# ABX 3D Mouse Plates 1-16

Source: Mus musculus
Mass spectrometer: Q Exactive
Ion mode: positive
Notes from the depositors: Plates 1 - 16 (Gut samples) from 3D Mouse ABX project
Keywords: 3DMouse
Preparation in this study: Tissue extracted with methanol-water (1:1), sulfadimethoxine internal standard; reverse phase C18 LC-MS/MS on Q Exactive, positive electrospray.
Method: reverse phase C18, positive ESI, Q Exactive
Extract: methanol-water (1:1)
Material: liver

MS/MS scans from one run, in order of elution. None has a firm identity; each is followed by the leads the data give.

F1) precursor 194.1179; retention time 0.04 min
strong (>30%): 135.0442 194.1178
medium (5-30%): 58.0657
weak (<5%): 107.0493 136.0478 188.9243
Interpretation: Tentatively (4-carboxyphenyl)methyl-trimethylazanium, C[N+](C)(C)Cc1ccc(C(=O)O)cc1 (C11H16NO2, [M]+). Estimated probability 0.58.
Peaks:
- m/z 194.1178 C11H16NO2+ precursor
- m/z 135.0442 C8H7O2+ (loss of C3H9N)
- m/z 107.0493 C7H7O+ (loss of C4H9NO)
- m/z 58.0657 C3H8N+
Structure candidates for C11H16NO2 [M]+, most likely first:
- (4-carboxyphenyl)methyl-trimethylazanium, C[N+](C)(C)Cc1ccc(C(=O)O)cc1 (58%)
- (3-carboxyphenyl)methyl-trimethylazanium, C[N+](C)(C)Cc1cccc(C(=O)O)c1 (6%)
- none of these (36%)

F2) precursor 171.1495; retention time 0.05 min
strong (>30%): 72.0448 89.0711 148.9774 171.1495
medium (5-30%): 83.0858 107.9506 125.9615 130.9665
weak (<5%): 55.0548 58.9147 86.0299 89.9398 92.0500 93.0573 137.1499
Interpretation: Ion C9H19N2O+, likely [M+H]+ of C9H18N2O; structure open. Estimated probability 0.88.
Peaks:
- m/z 171.1495 C9H19N2O+ precursor
- m/z 89.0711 C3H9N2O+ (loss of C6H10)
- m/z 83.0858 C6H11+ (loss of C3H8N2O)
- m/z 72.0448 C3H6NO+ (loss of C6H13N)
- m/z 55.0548 C4H7+
Structure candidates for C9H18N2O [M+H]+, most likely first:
- 3-Cyclohexyl-1,1-dimethylurea, CN(C)C(=O)NC1CCCCC1 (25%)
- none of these (75%)

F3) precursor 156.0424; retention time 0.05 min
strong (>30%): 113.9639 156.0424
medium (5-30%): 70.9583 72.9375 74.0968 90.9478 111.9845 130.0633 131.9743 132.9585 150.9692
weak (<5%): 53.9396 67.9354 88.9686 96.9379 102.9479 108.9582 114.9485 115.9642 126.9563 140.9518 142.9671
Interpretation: Reads as inorganic or metal-containing ion. This scan alone may not settle the call. Estimated probability 0.78.

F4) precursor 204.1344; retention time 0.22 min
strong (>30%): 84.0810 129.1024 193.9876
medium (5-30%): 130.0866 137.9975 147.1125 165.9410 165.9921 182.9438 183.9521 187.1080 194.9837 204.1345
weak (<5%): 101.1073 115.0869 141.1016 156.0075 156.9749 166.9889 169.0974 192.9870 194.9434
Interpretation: [M+H]+ of C8H17N3O3; probably GK dipeptide, NCCCCC(NC(=O)CN)C(=O)O or a near isomer. Class: Carboxylic acids and derivatives. Estimated probability 0.74.
Peaks:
- m/z 204.1345 C8H18N3O3+ precursor
- m/z 187.1080 C8H15N2O3+ (loss of NH3)
- m/z 147.1125 C6H15N2O2+ (loss of C2H3NO)
- m/z 130.0866 C6H12NO2+ (loss of C2H6N2O)
- m/z 129.1024 C6H13N2O+ (loss of C2H5NO2)
- m/z 101.1073 C5H13N2+
- m/z 84.0810 C5H10N+
Structure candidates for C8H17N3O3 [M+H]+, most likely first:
- GK dipeptide, NCCCCC(NC(=O)CN)C(=O)O (74%)
- none of these (26%)

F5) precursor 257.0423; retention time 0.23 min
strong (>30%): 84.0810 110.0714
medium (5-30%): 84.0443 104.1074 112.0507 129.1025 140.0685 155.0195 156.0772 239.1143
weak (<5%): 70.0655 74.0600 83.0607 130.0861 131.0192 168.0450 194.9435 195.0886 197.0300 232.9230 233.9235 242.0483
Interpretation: Fragments with one fitting formula: 156.0772 C6H10N3O2+, 112.0507 C4H6N3O+, 110.0714 C5H8N3+, 84.0443 C4H6NO+.

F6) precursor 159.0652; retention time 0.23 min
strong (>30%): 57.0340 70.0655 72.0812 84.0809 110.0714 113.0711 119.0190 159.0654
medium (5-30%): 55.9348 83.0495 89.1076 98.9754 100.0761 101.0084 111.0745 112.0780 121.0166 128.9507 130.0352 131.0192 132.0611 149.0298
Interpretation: Fragments with one fitting formula: 113.0711 C5H9N2O+, 110.0714 C5H8N3+, 83.0495 C5H7O+, 57.0340 C3H5O+.

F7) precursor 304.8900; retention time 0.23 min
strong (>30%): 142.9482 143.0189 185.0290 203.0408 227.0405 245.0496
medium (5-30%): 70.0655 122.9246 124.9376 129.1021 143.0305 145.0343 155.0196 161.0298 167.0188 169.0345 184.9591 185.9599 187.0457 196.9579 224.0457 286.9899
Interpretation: Reads as inorganic or metal-containing ion. This scan alone may not settle the call. Estimated probability 0.78.

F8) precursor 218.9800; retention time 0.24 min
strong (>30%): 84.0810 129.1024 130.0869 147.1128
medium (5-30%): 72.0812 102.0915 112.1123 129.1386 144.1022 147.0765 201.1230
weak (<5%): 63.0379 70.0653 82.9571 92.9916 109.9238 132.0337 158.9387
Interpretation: Reads as inorganic or metal-containing ion. This scan alone may not settle the call. Estimated probability 0.78.
